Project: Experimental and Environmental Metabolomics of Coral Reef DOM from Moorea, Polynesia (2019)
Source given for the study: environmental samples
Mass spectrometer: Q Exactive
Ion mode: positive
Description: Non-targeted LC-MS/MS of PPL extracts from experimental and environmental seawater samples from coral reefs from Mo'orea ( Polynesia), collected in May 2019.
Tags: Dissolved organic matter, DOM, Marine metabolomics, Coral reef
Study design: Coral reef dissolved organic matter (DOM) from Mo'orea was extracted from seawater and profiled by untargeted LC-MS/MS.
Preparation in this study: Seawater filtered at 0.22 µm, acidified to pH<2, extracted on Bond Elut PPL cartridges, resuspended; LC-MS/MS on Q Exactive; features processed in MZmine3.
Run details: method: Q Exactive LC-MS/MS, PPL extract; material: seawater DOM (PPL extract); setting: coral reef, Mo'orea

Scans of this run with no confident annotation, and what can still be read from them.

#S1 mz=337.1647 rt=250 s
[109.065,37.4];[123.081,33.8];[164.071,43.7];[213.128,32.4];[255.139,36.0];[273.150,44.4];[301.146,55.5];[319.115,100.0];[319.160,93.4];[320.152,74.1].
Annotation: By mass alone: 123.081 C8H11O+, 109.065 C7H9O+. No formula scored well. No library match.

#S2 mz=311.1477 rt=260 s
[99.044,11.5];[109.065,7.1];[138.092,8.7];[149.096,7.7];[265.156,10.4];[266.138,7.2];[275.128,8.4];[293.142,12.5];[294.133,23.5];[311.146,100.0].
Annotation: Losses from the precursor: 2 H2O to 275.128. By mass alone: 149.096 C10H13O+, 138.092 C8H12NO+, 109.065 C7H9O+, 99.044 C5H7O2+. No formula scored well. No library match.

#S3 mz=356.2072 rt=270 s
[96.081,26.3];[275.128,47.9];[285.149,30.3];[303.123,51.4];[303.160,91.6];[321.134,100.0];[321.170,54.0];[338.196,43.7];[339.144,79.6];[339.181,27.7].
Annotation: Composition C18H30NO6+; not identified further. Estimated probability 1.00.
Fragment ions: 339.181 = C18H27O6+ (loss of NH3) | 338.196 = C18H28NO5+ (loss of H2O) | 321.170 = C18H25O5+ (loss of H2O + NH3) | 303.160 = C18H23O4+ (loss of 2 H2O + NH3) | 285.149 = C18H21O3+ (loss of H9NO3) | 275.128 = C16H19O4+ (loss of C2H11NO2)

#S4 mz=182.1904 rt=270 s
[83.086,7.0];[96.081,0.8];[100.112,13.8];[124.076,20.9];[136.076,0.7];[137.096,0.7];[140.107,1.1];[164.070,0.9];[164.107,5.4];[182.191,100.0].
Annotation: Composition C12H24N+; not identified further.

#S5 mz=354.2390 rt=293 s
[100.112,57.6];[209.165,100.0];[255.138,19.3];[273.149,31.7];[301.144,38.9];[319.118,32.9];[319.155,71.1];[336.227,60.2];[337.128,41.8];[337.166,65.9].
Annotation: Ion formula probably C18H32N3O4+. This spectrum alone may not be enough to confirm it.

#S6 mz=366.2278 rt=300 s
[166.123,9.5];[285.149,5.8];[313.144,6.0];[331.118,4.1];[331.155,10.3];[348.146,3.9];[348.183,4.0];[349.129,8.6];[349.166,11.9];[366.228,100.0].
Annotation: Ion formula probably C20H32NO5+. This ion alone may not settle the call.

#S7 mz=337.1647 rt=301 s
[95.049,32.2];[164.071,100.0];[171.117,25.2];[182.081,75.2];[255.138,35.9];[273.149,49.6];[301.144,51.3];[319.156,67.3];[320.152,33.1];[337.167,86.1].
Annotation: Losses from the precursor: 2 H2O to 301.144, CH2O2 + H2O to 273.149. By mass alone: 171.117 C13H15+, 95.049 C6H7O+. No formula scored well. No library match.

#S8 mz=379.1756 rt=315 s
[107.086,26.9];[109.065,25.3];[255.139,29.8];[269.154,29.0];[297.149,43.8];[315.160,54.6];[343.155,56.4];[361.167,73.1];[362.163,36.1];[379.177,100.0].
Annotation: Ion C20H27O7+, likely [M+H]+ of C20H26O7; structure open. Estimated probability 0.93.
Fragment ions: 379.177 = C20H27O7+ (precursor) | 343.155 = C20H23O5+ (loss of 2 H2O) | 315.160 = C19H23O4+ (loss of CH2O2 + H2O) | 297.149 = C19H21O3+ (loss of CH6O4) | 269.154 = C18H21O2+ | 255.139 = C17H19O2+ | 109.065 = C7H9O+ | 107.086 = C8H11+

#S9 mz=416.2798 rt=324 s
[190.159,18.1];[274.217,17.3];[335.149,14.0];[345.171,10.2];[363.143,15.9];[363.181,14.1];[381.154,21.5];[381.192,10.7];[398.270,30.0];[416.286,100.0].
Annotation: Losses from the precursor: H2O to 398.270. No formula scored well. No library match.

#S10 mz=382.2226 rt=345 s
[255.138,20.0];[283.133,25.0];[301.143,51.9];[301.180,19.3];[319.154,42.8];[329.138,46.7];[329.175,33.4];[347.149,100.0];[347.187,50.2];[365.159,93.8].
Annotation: Ion C20H32NO6+, likely [M+NH4]+ of C20H28O6; structure open. Estimated probability 0.89.
Fragment ions: 347.187 = C20H27O5+ (loss of H2O + NH3) | 329.175 = C20H25O4+ (loss of 2 H2O + NH3) | 319.154 = C18H23O5+ (loss of C2H9NO) | 301.180 = C19H25O3+ (loss of CH7NO3) | 301.143 = C18H21O4+ (loss of C2H11NO2) | 283.133 = C18H19O3+ (loss of C2H13NO3) | 255.138 = C17H19O2+

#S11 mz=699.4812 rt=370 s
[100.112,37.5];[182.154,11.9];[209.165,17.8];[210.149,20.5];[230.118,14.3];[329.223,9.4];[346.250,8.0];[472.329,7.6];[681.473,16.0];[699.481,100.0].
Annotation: Ion formula probably C38H63N6O6+. Estimated probability 0.56.
Fragment ions: 699.481 = C38H63N6O6+ (precursor) | 681.473 = C38H61N6O5+ (loss of H2O) | 472.329 = C26H42N5O3+ | 346.250 = C20H32N3O2+ | 329.223 = C20H29N2O2+ | 230.118 = C14H16NO2+ | 210.149 = C12H20NO2+ | 209.165 = C12H21N2O+ | 182.154 = C11H20NO+ | 100.112 = C6H14N+

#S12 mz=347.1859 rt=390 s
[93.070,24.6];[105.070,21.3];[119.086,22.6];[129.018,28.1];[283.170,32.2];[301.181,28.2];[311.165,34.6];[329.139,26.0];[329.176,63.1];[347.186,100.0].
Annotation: Composition C20H27O5+; not identified further. Estimated probability 1.00.
Possible structures for C20H28O6 [M+H-H2O]+ (probability): Amarolide, CC1CC(O)C(=O)C2(C)C1CC1OC(=O)CC3C(C)C(=O)C(O)C2C13C 0.14 | other 0.86
Fragment ions: 347.186 = C20H27O5+ (precursor) | 311.165 = C20H23O3+ (loss of 2 H2O) | 301.181 = C19H25O3+ (loss of CH2O2) | 283.170 = C19H23O2+ (loss of CH2O2 + H2O) | 129.018 = C5H5O4+ | 119.086 = C9H11+ | 105.070 = C8H9+ | 93.070 = C7H9+

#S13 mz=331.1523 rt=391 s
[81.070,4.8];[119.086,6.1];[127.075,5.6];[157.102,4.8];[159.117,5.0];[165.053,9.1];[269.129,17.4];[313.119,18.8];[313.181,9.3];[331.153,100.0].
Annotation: By mass alone: 159.117 C12H15+, 157.102 C12H13+, 127.075 C7H11O2+, 119.086 C9H11+, 81.070 C6H9+. No formula scored well. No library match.

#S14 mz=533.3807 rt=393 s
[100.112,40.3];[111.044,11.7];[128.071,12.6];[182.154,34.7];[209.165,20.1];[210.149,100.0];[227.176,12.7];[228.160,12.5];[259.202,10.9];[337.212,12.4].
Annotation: By mass alone: 128.071 C6H10NO2+, 111.044 C6H7O2+, 100.112 C6H14N+. Ranked ion formulas (unconfirmed): C27H53N2O8+, score 0.10. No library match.

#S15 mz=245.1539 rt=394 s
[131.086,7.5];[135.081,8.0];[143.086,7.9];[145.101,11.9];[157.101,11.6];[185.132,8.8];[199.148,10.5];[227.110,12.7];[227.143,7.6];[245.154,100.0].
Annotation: Composition C16H21O2+; not identified further. Estimated probability 1.00.
Fragment ions: 245.154 = C16H21O2+ (precursor) | 227.143 = C16H19O+ (loss of H2O) | 199.148 = C15H19+ (loss of CH2O2) | 185.132 = C14H17+ (loss of C2H4O2) | 157.101 = C12H13+ (loss of C4H8O2) | 143.086 = C11H11+ | 135.081 = C9H11O+ | 131.086 = C10H11+

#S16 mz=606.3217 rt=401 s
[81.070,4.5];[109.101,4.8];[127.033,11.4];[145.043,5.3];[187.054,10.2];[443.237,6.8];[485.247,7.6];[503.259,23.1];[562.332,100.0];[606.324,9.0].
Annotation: Losses from the precursor: CO2 to 562.332. Ranked ion formulas (unconfirmed): C31H48N3O7S+, score 0.60. If C31H48N3O7S+: fragments: 562.332 C30H48N3O5S+, 503.259 C27H39N2O5S+, 485.247 C27H37N2O4S+, 443.237 C25H35N2O3S+, 145.043 C5H9N2OS+, 127.033 C5H7N2S+, 109.101 C8H13+, 81.070 C6H9+. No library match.

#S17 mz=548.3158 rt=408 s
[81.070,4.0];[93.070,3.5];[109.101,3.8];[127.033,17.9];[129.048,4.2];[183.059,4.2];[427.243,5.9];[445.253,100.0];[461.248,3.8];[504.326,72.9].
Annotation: Ion formula probably C29H46N3O5S+. Estimated probability 0.59.
Fragment ions: 504.326 = C28H46N3O3S+ (loss of CO2) | 445.253 = C25H37N2O3S+ | 427.243 = C25H35N2O2S+ | 183.059 = C8H11N2OS+ | 129.048 = C5H9N2S+ | 127.033 = C5H7N2S+ | 81.070 = C6H9+

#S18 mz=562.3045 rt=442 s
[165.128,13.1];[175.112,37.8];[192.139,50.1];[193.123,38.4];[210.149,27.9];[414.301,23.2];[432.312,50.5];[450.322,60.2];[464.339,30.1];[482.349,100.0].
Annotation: Losses from the precursor: SO3 to 482.349. Ranked ion formulas (unconfirmed): C27H48NO9S+, score 0.80. If C27H48NO9S+: assigned ions: 482.349 C27H48NO6+, 464.339 C27H46NO5+, 450.322 C26H44NO5+, 432.312 C26H42NO4+, 414.301 C26H40NO3+, 210.149 C12H20NO2+, 193.123 C12H17O2+, 192.139 C12H18NO+, 175.112 C12H15O+, 165.128 C11H17O+. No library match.

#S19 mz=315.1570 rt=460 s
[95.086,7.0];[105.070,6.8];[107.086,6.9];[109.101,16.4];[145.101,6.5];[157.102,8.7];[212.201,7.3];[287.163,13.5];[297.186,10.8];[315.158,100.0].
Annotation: Ion formula probably C17H24NaO4+. Estimated probability 0.53.
Fragment ions: 315.158 = C17H24NaO4+ (precursor) | 287.163 = C16H24NaO3+ (loss of CO) | 157.102 = C12H13+ | 109.101 = C8H13+ | 107.086 = C8H11+ | 105.070 = C8H9+ | 95.086 = C7H11+

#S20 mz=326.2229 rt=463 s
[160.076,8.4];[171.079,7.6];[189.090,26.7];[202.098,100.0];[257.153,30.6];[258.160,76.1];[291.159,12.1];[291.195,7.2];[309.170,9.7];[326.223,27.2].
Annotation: Ion C20H28N3O+, likely [M+H]+ of C20H27N3O; structure open. Estimated probability 0.79.
Fragment ions: 326.223 = C20H28N3O+ (precursor) | 258.160 = C15H20N3O+ (loss of C5H8) | 257.153 = C15H19N3O+• | 202.098 = C11H12N3O+ | 189.090 = C10H11N3O+• | 160.076 = C10H10NO+

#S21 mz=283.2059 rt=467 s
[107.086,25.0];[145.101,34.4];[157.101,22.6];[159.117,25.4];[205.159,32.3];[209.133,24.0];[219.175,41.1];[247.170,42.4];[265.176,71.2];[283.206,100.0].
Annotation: Composition C20H27O+; not identified further. Estimated probability 0.99.
Possible structures (probability): CC1=CC(=O)C(O)C(C)=CC(CO)C(C)CC2C=C(C)C2CC1 as [M+H-2H2O]+ 0.30 | 11-cis-3-hydroxyretinal, CC(C=CC=C(C)C=CC1=C(C)CC(O)CC1(C)C)=CC=O as [M+H-H2O]+ 0.07 | other 0.63
Fragment ions: 283.206 = C20H27O+ (precursor) | 219.175 = C15H23O+ (loss of C5H4) | 209.133 = C16H17+ (loss of C4H10O) | 205.159 = C14H21O+ (loss of C6H6) | 159.117 = C12H15+ | 157.101 = C12H13+ | 107.086 = C8H11+

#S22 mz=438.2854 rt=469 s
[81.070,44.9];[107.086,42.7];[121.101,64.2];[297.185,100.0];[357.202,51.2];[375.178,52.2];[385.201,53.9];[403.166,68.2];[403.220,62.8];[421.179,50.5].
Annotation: Ion C24H40NO6+, likely [M+NH4]+ of C24H36O6; structure open. Estimated probability 0.93.
Fragment ions: 107.086 = C8H11+ | 81.070 = C6H9+

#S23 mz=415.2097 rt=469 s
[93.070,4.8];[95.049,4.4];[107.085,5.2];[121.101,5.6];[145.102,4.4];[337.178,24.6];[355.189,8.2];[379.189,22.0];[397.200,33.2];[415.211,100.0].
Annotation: Ion C22H32NaO6+, likely [M+Na]+ of C22H32O6; structure open. Estimated probability 0.72.
Fragment ions: 415.211 = C22H32NaO6+ (precursor) | 397.200 = C22H30NaO5+ (loss of H2O) | 355.189 = C20H28NaO4+ (loss of C2H4O2) | 337.178 = C20H26NaO3+ (loss of C2H6O3) | 107.085 = C8H11+ | 95.049 = C6H7O+ | 93.070 = C7H9+

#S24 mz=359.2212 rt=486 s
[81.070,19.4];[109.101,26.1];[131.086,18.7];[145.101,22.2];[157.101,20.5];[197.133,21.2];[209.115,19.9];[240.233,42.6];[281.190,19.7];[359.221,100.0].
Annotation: Composition C22H31O4+; not identified further. Estimated probability 1.00.
Fragment ions: 359.221 = C22H31O4+ (precursor) | 281.190 = C20H25O+ (loss of C2H6O3) | 197.133 = C15H17+ | 157.101 = C12H13+ | 131.086 = C10H11+ | 109.101 = C8H13+ | 81.070 = C6H9+

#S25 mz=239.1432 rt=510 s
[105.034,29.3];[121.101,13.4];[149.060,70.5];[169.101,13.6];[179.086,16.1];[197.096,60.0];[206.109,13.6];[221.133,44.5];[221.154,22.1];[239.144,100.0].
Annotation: Composition C17H19O+; not identified further. Estimated probability 0.92.
Fragment ions: 239.144 = C17H19O+ (precursor) | 221.133 = C17H17+ (loss of H2O) | 206.109 = C16H14+• | 197.096 = C14H13O+ (loss of C3H6) | 179.086 = C14H11+ (loss of C3H8O) | 169.101 = C13H13+ (loss of C4H6O) | 105.034 = C7H5O+

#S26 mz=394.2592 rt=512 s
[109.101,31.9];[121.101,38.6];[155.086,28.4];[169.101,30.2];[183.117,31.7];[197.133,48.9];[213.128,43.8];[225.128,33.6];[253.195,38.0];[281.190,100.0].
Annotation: Ion C22H36NO5+, likely [M+NH4]+ of C22H32O5; structure open. Estimated probability 0.83.
Fragment ions: 281.190 = C20H25O+ | 253.195 = C19H25+ | 213.128 = C15H17O+ | 197.133 = C15H17+ | 183.117 = C14H15+ | 169.101 = C13H13+ | 155.086 = C12H11+ | 109.101 = C8H13+

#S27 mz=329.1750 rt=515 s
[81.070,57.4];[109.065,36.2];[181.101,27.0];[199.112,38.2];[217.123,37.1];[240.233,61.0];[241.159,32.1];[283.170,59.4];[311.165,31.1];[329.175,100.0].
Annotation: Composition C20H25O4+; not identified further. Estimated probability 1.00.
Fragment ions: 329.175 = C20H25O4+ (precursor) | 311.165 = C20H23O3+ (loss of H2O) | 283.170 = C19H23O2+ (loss of CH2O2) | 241.159 = C17H21O+ (loss of C3H4O3) | 217.123 = C14H17O2+ | 199.112 = C14H15O+ | 181.101 = C14H13+ | 109.065 = C7H9O+ | 81.070 = C6H9+

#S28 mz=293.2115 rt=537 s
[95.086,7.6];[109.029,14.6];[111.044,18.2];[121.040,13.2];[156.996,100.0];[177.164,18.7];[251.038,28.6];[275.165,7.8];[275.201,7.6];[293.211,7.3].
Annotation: Composition C18H29O3+; not identified further. Much of the strong signal is not assigned to this ion.

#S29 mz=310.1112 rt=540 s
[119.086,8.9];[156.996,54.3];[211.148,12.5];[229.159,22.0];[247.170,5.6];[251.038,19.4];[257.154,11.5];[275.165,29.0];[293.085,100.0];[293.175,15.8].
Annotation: [M+NH4]+ of C15H16O4S; a weak lead is 4-((4-Isopropoxyphenyl)sulfonyl)phenol, CC(C)Oc1ccc(S(=O)(=O)c2ccc(O)cc2)cc1 or something close to it. Likely class: Benzene and substituted derivatives. Estimated probability 0.69.
Fragment ions: 293.085 = C15H17O4S+ (loss of NH3) | 251.038 = C12H11O4S+ (loss of C3H9N) | 156.996 = C6H5O3S+ | 119.086 = C9H11+

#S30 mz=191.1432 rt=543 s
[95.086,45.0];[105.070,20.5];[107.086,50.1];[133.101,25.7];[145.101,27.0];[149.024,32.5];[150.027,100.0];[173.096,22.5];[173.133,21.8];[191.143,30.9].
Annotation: Composition C13H19O+; not identified further. Estimated probability 1.00.
Fragment ions: 191.143 = C13H19O+ (precursor) | 173.133 = C13H17+ (loss of H2O) | 107.086 = C8H11+ (loss of C5H8O) | 105.070 = C8H9+ (loss of C5H10O) | 95.086 = C7H11+ (loss of C6H8O)

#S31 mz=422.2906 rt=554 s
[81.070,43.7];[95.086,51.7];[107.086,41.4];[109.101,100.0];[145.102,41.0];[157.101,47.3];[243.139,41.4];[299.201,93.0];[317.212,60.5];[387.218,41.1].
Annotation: Ion formula probably C24H40NO5+. Estimated probability 0.87.
Fragment ions: 317.212 = C20H29O3+ | 157.101 = C12H13+ | 109.101 = C8H13+ | 107.086 = C8H11+ | 95.086 = C7H11+ | 81.070 = C6H9+

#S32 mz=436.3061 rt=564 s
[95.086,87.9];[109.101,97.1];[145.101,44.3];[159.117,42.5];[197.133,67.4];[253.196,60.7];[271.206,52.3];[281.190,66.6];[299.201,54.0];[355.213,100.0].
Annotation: Ion formula probably C25H42NO5+. Estimated probability 0.89.
Fragment ions: 271.206 = C19H27O+ | 197.133 = C15H17+ | 159.117 = C12H15+ | 109.101 = C8H13+ | 95.086 = C7H11+

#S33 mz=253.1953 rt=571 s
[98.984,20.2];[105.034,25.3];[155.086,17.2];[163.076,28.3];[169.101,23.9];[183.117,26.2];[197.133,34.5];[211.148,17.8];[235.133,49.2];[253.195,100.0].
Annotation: Ion formula probably C19H25+. This spectrum alone may not be enough to confirm it. Estimated probability 0.82.
Fragment ions: 253.195 = C19H25+ (precursor) | 211.148 = C16H19+ (loss of C3H6) | 197.133 = C15H17+ (loss of C4H8) | 183.117 = C14H15+ (loss of C5H10) | 169.101 = C13H13+ (loss of C6H12) | 155.086 = C12H11+ (loss of C7H14)

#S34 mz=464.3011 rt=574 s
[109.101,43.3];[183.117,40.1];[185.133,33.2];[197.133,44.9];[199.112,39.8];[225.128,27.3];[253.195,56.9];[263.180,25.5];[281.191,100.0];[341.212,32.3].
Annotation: Ion formula probably C26H42NO6+. Estimated probability 0.82.
Fragment ions: 253.195 = C19H25+ | 225.128 = C16H17O+ | 199.112 = C14H15O+ | 197.133 = C15H17+ | 185.133 = C14H17+ | 183.117 = C14H15+ | 109.101 = C8H13+
